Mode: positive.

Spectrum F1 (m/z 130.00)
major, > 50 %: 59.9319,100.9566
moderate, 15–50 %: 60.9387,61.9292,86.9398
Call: Likely inorganic or metal-containing ion. This scan alone may not settle the call. (p = 0.78). Elutes at 16.0 min.

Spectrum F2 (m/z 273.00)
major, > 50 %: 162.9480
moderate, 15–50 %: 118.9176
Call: Likely inorganic or metal-containing ion. This scan alone may not settle the call. (p = 0.78). Elutes at 16.0 min.

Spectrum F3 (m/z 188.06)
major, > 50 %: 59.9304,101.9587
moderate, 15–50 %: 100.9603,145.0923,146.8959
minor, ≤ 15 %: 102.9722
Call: Likely inorganic or metal-containing ion. (p = 0.80). Elutes at 16.0 min.

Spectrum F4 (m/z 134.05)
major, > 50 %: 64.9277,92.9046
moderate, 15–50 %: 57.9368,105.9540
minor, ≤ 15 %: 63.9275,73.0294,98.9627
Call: Likely inorganic or metal-containing ion. (p = 0.80). Elutes at 16.0 min.

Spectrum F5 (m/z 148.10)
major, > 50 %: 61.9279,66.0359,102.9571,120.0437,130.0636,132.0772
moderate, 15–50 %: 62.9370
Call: Likely inorganic or metal-containing ion. This scan alone may not settle the call. (p = 0.78). Elutes at 16.0 min.

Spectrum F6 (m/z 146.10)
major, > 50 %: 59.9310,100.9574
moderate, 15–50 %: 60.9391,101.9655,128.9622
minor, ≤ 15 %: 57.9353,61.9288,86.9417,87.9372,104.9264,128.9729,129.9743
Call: Likely inorganic or metal-containing ion. (p = 0.80). Elutes at 16.0 min.

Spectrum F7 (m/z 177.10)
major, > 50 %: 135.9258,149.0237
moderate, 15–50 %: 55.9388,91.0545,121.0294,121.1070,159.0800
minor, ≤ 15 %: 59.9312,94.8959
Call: No confident match or formula. Elutes at 16.0 min.

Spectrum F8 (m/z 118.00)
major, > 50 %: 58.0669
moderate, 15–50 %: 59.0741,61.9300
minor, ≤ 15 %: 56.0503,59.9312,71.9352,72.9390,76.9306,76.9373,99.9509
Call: Likely inorganic or metal-containing ion. This scan alone may not settle the call. (p = 0.78). Elutes at 16.0 min.

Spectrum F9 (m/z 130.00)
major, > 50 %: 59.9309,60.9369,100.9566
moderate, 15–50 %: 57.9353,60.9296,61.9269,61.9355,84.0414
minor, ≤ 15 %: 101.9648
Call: Likely inorganic or metal-containing ion. (p = 0.80). Elutes at 16.0 min.

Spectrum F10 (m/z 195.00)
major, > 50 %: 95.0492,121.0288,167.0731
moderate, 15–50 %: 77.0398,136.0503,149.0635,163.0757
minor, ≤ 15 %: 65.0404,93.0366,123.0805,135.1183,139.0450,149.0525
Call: Unknown. Elutes at 16.0 min.

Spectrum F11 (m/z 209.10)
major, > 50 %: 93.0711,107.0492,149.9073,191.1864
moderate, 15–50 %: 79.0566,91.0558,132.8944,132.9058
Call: Likely inorganic or metal-containing ion. This scan alone may not settle the call. (p = 0.78). Elutes at 16.0 min.

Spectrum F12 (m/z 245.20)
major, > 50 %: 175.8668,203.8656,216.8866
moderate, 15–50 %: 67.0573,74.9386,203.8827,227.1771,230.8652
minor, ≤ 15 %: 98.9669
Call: Likely inorganic or metal-containing ion. This scan alone may not settle the call. (p = 0.78). Elutes at 16.0 min.

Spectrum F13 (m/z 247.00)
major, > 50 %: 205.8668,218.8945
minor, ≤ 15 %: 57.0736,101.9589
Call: Likely inorganic or metal-containing ion. (p = 0.80). Elutes at 16.0 min.

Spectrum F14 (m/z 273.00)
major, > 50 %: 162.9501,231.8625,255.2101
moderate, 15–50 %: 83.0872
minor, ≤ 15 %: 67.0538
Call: Likely inorganic or metal-containing ion. This scan alone may not settle the call. (p = 0.78). Elutes at 16.0 min.

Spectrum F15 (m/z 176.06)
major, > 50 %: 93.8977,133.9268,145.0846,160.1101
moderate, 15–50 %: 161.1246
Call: Likely inorganic or metal-containing ion. This scan alone may not settle the call. (p = 0.78). Elutes at 16.0 min.

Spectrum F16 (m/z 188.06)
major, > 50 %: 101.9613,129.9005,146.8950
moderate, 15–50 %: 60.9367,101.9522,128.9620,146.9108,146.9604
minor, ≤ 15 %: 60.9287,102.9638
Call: Likely inorganic or metal-containing ion. This scan alone may not settle the call. (p = 0.78). Elutes at 16.0 min.

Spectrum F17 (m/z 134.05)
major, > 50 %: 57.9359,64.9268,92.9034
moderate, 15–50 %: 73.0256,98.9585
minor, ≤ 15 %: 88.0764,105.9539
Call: Likely inorganic or metal-containing ion. This scan alone may not settle the call. (p = 0.78). Elutes at 16.0 min.

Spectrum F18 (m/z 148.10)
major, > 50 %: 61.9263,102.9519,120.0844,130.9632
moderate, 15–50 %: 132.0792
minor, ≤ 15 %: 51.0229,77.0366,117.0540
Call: Likely inorganic or metal-containing ion. (p = 0.80). Elutes at 16.0 min.

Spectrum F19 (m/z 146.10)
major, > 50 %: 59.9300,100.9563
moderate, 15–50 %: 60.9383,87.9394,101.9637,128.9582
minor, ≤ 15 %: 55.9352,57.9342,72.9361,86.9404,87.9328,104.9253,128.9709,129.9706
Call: Likely inorganic or metal-containing ion. (p = 0.80). Elutes at 16.0 min.

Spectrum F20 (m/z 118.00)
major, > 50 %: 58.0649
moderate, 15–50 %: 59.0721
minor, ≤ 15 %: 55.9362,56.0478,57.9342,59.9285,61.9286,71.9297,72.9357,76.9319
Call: Likely inorganic or metal-containing ion. This scan alone may not settle the call. (p = 0.78). Elutes at 16.0 min.

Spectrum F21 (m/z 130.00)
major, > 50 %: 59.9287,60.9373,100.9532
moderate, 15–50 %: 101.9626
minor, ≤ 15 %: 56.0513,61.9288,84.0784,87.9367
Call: Likely inorganic or metal-containing ion. (p = 0.80). Elutes at 16.0 min.

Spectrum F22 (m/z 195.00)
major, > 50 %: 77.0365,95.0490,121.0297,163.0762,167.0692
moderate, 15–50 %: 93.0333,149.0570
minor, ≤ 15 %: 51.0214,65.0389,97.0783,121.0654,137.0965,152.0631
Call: No confident match or formula. Elutes at 16.0 min.

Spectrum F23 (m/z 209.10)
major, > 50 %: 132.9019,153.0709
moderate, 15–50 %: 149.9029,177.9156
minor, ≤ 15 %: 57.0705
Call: Likely inorganic or metal-containing ion. This scan alone may not settle the call. (p = 0.78). Elutes at 16.1 min.

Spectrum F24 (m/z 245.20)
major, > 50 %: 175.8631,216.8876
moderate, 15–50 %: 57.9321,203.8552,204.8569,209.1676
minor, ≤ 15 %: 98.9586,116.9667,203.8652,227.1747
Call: Likely inorganic or metal-containing ion. (p = 0.80). Elutes at 16.1 min.

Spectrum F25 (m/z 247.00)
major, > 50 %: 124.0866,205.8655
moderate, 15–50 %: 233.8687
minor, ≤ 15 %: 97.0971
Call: Likely inorganic or metal-containing ion. This scan alone may not settle the call. (p = 0.78). Elutes at 16.1 min.

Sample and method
Organism: Mus musculus
Mass spectrometer: ABI Sciex 5600 TripleTOF
Preparation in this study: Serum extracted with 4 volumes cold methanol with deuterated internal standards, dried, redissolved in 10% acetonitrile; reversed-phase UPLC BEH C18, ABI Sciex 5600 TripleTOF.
Material: serum
Treatment: none (chow diet)
Genotype: Ahr heterozygous (Ahr+/-)
This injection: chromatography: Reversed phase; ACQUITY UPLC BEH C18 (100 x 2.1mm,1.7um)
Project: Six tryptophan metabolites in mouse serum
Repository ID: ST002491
